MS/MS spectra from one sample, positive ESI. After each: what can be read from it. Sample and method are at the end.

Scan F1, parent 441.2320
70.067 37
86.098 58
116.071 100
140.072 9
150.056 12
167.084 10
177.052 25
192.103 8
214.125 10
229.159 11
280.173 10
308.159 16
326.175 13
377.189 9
Likely formula C20H32N4O7 ([M+H]+, ion C20H33N4O7+). Confidence 0.85. Retention time: 9.8 min.
Peak assignments: m/z 116.071 C5H10NO2+; m/z 140.072 C7H10NO2+; m/z 150.056 C8H8NO2+; m/z 177.052 C5H9N2O5+; m/z 192.103 C11H14NO2+; m/z 229.159 C16H21O+; m/z 308.159 C15H22N3O4+ loss of C5H11NO3; m/z 326.175 C18H22N4O2+•
Candidates for C20H32N4O7 [M+H]+, with the chance of each: CCC(C)C(NC(=O)C(NC(=O)C1CCC(=O)N1)C(C)O)C(=O)N1CCCC1C(=O)O (in silico) (5%); CC(C)CC(NC(=O)C(NC(=O)C1CCC(=O)N1)C(C)O)C(=O)N1CCCC1C(=O)O (in silico) (5%); something else (90%)

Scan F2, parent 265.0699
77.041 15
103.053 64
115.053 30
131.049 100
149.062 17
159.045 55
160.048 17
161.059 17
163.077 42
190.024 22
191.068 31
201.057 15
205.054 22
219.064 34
Likely formula C13H12O6 ([M+H]+, ion C13H13O6+). A better scan would help confirm this. Confidence 0.88. Retention time: 9.8 min.
Peak assignments: m/z 103.053 C8H7+ loss of C5H6O6; m/z 115.053 C9H7+ loss of C4H6O6; m/z 131.049 C9H7O+ loss of C4H6O5; m/z 163.077 C10H11O2+ loss of C3H2O4; m/z 219.064 C12H11O4+ loss of CH2O2

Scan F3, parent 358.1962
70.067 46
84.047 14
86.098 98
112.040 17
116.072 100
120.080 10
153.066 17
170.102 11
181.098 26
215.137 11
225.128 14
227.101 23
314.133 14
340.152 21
By mass alone: 120.080 C8H10N+, 112.040 C5H6NO2+. Retention time: 9.8 min.

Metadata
Source given for the study: vinegar
MS platform: Agilent 5977B,  TripleTOF5600
Sample: material: commercial vinegar
Study: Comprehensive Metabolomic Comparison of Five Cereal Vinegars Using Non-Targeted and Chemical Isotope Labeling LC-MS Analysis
